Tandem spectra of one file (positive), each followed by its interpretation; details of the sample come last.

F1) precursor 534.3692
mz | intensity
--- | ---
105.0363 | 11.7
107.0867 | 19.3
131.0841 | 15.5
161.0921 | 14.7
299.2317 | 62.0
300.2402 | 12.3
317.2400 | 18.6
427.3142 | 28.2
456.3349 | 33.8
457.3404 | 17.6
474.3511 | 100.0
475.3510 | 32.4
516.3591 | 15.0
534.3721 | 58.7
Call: Neutral losses: H2O to 516.3591, C2H4O2 to 474.3511. Small ions: 107.0867 C8H11+. No formula scored well. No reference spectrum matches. Eluted at 6.2 min.

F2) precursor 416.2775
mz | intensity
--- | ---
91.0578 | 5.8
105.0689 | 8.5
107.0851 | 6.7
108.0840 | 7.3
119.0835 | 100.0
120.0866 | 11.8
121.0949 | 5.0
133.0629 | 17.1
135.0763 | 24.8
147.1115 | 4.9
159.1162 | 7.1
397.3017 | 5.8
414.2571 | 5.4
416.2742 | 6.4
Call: Tentative composition C25H38NO4+. Much of the strong signal is not assigned to this ion. Eluted at 8.6 min.

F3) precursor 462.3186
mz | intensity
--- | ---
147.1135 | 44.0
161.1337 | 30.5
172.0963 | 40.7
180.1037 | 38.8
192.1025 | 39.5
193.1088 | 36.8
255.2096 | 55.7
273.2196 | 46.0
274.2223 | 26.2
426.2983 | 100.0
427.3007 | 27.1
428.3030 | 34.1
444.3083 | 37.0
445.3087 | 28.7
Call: Tentative composition C27H44NO5+. Eluted at 5.8 min.
Annotated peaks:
161.1337 = C12H17+
172.0963 = C8H14NO3+
180.1037 = C10H14NO2+
192.1025 = C11H14NO2+
193.1088 = C8H17O5+
255.2096 = C19H27+
273.2196 = C19H29O+
426.2983 = C27H40NO3+ (loss of 2 H2O)
444.3083 = C27H42NO4+ (loss of H2O)

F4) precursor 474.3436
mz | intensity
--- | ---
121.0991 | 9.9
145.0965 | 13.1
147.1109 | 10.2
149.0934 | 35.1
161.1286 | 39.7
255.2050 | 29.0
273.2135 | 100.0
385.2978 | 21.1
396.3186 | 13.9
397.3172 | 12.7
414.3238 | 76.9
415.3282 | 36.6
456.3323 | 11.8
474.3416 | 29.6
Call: Neutral losses: H2O to 456.3323, C2H4O2 to 414.3238. No formula scored well. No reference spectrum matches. Eluted at 6.7 min.

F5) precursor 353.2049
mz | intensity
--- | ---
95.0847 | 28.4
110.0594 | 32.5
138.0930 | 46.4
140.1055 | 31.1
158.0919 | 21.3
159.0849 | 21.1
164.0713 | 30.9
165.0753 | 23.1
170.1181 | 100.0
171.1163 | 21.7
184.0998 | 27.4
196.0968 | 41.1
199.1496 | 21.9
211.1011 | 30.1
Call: Tentative composition C18H29N2O5+. A better scan would help confirm this. Eluted at 4.6 min.
Annotated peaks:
95.0847 = C7H11+
110.0594 = C6H8NO+
138.0930 = C8H12NO+
140.1055 = C8H14NO+
164.0713 = C9H10NO2+
165.0753 = C6H13O5+
170.1181 = C9H16NO2+
171.1163 = C13H15+
196.0968 = C10H14NO3+
199.1496 = C15H19+

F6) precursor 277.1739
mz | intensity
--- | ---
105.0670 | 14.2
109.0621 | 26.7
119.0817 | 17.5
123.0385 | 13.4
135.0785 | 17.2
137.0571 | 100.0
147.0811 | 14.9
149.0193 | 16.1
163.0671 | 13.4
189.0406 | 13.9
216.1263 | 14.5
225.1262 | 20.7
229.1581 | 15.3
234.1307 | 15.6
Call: No formula scored well. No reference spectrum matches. Eluted at 8.5 min.

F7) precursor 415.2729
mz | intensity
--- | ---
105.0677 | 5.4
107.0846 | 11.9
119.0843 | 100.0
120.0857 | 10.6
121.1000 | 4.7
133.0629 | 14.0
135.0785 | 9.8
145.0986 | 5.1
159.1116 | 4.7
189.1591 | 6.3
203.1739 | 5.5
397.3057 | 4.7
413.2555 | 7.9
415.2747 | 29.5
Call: No formula scored well. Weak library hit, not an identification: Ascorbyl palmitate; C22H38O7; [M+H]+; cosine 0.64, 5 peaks. Eluted at 8.7 min.

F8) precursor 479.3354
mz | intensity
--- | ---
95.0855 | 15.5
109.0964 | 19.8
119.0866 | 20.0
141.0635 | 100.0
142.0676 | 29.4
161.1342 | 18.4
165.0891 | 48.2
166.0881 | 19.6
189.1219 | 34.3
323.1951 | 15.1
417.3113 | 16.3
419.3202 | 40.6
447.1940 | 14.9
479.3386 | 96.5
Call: Tentative composition C28H47O6+. A better scan would help confirm this. Much of the strong signal is not assigned to this ion. Eluted at 8.2 min.

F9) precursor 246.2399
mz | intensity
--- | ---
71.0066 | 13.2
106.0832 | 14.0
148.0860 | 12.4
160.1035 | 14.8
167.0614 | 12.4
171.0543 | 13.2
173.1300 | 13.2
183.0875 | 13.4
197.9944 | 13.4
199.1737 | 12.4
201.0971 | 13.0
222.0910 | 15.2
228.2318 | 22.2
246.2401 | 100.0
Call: Tentative composition C14H32NO2+. A better scan would help confirm this. Much of the strong signal is not assigned to this ion. Eluted at 5.9 min.

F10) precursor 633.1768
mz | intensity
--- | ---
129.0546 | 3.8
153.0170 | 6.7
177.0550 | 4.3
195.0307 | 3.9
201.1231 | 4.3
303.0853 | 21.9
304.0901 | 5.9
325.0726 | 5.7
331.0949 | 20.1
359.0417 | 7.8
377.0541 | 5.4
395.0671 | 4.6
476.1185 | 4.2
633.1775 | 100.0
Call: Likely Neohesperidin, COc1ccc(C2CC(=O)c3c(O)cc(OC4OC(CO)C(O)C(O)C4OC4OC(C)C(O)C(O)C4O)cc3O2)cc1O or a close isomer (C28H34O15, [M+Na]+). Eluted at 4.5 min.
Chance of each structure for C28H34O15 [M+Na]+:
9% Neohesperidin, COc1ccc(C2CC(=O)c3c(O)cc(OC4OC(CO)C(O)C(O)C4OC4OC(C)C(O)C(O)C4O)cc3O2)cc1O
6% Hesperidin, COc1ccc(C2CC(=O)c3c(O)cc(OC4OC(COC5OC(C)C(O)C(O)C5O)C(O)C(O)C4O)cc3O2)cc1O
6% COc1cc(C2CC(=O)c3c(O)cc(OC4OC(CO)C(O)C(O)C4OC4OC(C)C(O)C(O)C4O)cc3O2)ccc1O
6% COc1ccc(C=CC(=O)c2c(O)cc(OC3OC(CO)C(O)C(O)C3OC3OC(C)C(O)C(O)C3O)cc2O)cc1O
4% Clematin, COc1cc(C2CC(=O)c3c(O)cc(OC4OC(COC5OC(C)C(O)C(O)C5O)C(O)C(O)C4O)cc3O2)ccc1O
69% other
Annotated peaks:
129.0546 = C6H9O3+
177.0550 = C10H9O3+
195.0307 = C9H7O5+
201.1231 = C12H18NaO+
633.1775 = precursor

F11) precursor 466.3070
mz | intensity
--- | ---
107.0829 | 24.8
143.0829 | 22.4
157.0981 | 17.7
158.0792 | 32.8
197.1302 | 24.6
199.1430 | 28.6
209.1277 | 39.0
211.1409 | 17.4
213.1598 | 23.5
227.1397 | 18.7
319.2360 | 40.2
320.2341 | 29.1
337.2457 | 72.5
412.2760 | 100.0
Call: Neutral losses: 3 H2O to 412.2760. No formula scored well. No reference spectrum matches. Eluted at 6.5 min.

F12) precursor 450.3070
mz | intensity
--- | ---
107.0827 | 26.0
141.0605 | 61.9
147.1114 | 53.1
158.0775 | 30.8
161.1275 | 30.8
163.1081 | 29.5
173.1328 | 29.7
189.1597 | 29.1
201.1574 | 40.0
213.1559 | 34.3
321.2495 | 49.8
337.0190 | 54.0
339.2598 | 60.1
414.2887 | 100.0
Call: Neutral losses: 2 H2O to 414.2887. Small ions: 147.1114 C6H15N2O2+. No formula scored well. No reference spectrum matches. Eluted at 7.3 min.

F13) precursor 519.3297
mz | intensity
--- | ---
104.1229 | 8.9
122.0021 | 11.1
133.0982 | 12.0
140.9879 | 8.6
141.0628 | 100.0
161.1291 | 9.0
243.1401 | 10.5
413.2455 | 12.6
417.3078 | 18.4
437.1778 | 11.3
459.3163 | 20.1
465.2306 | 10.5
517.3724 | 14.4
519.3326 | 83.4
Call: No formula scored well. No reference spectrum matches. Eluted at 8.2 min.

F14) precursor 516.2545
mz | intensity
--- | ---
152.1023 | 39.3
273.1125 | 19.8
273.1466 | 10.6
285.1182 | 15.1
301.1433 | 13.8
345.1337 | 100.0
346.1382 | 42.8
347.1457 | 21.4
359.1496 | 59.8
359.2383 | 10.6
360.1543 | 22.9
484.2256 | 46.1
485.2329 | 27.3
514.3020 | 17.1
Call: Neutral losses: CH4O to 484.2256. No formula scored well. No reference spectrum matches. Eluted at 6.7 min.

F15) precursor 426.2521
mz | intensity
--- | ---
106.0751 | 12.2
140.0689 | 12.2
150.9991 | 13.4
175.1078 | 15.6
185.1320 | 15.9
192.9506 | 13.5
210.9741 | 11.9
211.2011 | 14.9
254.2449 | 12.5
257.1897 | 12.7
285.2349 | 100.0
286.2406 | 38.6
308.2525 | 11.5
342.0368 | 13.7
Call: Neutral losses: C2H8NO4P to 285.2349. No formula scored well. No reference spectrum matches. Eluted at 8.2 min.

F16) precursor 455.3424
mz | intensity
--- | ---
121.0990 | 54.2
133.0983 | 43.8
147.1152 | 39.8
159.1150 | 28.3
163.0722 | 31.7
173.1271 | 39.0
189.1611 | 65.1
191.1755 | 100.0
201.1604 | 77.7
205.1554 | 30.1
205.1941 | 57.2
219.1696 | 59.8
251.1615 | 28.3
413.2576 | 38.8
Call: No formula scored well. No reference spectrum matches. Eluted at 8.2 min.

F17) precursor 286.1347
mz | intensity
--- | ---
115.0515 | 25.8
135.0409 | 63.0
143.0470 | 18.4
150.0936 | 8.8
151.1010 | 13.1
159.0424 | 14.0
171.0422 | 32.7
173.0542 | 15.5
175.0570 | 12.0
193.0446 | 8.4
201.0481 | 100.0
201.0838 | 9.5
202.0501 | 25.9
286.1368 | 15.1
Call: No formula scored well. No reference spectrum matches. Eluted at 7.6 min.

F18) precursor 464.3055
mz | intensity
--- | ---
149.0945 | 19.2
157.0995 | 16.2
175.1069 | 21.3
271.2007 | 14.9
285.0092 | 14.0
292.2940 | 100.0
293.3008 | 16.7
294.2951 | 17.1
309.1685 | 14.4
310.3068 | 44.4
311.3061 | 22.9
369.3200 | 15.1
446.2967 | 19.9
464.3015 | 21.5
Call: Neutral losses: H2O to 446.2967. No formula scored well. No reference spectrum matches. Eluted at 9.6 min.

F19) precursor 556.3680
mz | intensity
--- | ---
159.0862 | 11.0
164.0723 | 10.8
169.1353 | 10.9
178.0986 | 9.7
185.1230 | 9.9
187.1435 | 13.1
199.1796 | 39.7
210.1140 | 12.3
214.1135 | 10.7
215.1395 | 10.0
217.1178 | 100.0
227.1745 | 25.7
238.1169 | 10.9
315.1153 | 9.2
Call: Small ions: 169.1353 C9H17N2O+. No formula scored well. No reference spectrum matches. Eluted at 4.2 min.

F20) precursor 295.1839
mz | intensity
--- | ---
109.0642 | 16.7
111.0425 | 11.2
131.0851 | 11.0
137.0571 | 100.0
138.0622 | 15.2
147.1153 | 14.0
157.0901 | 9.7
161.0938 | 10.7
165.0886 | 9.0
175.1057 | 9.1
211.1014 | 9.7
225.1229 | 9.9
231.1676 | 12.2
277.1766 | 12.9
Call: Neutral losses: CH2O2 + H2O to 231.1676. Ranked ion formulas (unconfirmed): C12H27N2O6+ (score 0.53, explains 75%). If right, neutral C12H26N2O6, [M+H]+. If C12H27N2O6+: peaks explained: 277.1766 C12H25N2O5+, 231.1676 C11H23N2O3+, 225.1229 C11H17N2O3+, 165.0886 C5H13N2O4+, 161.0938 C6H13N2O3+, 147.1153 C11H15+, 137.0571 C3H9N2O4+, 131.0851 C10H11+, 111.0425 C6H7O2+, 109.0642 C7H9O+. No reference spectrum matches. Eluted at 8.5 min.

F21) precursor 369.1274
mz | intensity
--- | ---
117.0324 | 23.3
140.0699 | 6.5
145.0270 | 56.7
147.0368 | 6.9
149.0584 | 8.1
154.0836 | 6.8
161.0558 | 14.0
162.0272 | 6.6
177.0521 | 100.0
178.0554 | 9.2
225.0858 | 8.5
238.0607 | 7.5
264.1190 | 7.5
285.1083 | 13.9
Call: Ranked ion formulas (unconfirmed): C14H22N2NaO8+ (score 0.16, explains 85%). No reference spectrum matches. Eluted at 6.2 min.

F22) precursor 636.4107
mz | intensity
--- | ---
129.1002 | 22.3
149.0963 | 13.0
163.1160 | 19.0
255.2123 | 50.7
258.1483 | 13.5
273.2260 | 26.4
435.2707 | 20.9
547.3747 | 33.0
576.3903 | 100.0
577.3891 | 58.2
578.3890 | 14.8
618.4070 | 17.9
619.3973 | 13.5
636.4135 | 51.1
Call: Likely formula C35H57NO9 ([M+H]+, ion C35H58NO9+). A better scan would help confirm this. Eluted at 5.2 min.
Chance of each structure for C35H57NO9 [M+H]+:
15% CC(=O)OC1CC(C)CNC12OC1CC3C4CCC5CC(OC6OC(CO)C(O)C(O)C6O)CCC5(C)C4CCC3(C)C1C2C (in silico)
85% other
Annotated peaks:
149.0963 = C10H13O+
255.2123 = C19H27+
258.1483 = C16H20NO2+
435.2707 = C25H39O6+
576.3903 = C33H54NO7+ (loss of C2H4O2)
618.4070 = C35H56NO8+ (loss of H2O)
636.4135 = precursor

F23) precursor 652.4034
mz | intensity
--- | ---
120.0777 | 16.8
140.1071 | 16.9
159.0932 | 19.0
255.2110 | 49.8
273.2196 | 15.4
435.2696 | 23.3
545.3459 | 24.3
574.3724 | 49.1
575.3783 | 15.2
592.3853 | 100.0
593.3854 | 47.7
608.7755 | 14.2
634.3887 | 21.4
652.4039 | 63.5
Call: Neutral losses: H2O to 634.3887, C2H4O2 to 592.3853. No formula scored well. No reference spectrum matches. Eluted at 4.8 min.

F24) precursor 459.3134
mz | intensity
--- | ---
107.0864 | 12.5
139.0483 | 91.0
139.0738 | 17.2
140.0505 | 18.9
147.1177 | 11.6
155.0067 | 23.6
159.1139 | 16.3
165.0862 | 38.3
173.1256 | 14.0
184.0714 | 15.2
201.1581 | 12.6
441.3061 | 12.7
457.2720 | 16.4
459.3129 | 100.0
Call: Neutral losses: H2O to 441.3061. Small ions: 107.0864 C8H11+. No formula scored well. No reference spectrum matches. Eluted at 9.5 min.

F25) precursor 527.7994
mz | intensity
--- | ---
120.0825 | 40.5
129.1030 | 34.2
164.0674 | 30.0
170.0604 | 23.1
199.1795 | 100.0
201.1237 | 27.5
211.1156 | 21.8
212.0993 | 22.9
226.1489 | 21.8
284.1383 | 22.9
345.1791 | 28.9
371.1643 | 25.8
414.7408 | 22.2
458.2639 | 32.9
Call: No formula scored well. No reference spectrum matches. Eluted at 4.6 min.

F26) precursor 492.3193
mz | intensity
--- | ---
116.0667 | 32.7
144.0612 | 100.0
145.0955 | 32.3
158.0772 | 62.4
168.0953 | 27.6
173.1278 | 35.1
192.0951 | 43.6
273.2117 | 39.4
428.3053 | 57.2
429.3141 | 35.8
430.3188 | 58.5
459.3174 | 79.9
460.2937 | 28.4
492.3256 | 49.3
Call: Neutral losses: CH4O to 460.2937, CH2O2 + H2O to 428.3053. Small ions: 145.0955 C6H13N2O2+. No formula scored well. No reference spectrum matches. Eluted at 7.0 min.

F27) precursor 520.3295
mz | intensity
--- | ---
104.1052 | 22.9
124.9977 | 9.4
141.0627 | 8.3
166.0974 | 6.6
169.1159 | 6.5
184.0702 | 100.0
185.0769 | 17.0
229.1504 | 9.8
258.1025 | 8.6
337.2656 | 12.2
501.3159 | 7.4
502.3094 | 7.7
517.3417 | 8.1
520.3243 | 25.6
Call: Small ions: 104.1052 C5H14NO+. Often a marker: 104.1052 (choline); isomers are possible. No formula scored well. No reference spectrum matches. Eluted at 8.9 min.

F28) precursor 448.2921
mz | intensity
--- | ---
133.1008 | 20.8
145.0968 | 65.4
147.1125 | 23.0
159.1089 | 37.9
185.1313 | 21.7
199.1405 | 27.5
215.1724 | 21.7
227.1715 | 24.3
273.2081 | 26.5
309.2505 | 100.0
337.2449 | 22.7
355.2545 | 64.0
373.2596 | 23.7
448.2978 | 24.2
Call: Neutral losses: C2H5NO2 to 373.2596. No formula scored well. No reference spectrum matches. Eluted at 6.9 min.

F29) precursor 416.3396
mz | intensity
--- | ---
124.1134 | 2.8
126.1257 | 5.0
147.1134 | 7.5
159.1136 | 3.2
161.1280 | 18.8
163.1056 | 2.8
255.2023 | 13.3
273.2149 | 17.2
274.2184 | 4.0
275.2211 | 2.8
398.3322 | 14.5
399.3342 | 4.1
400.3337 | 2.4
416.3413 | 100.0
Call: Neutral losses: H2O to 398.3322. Small ions: 124.1134 C8H14N+. No formula scored well. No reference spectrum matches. Eluted at 6.8 min.

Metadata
Sample origin: Homo sapiens
Acquired on: maXis
Study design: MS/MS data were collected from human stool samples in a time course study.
Method: maXis instrument, MS/MS
Material: stool
Project: Human Stool Study from Human Stool
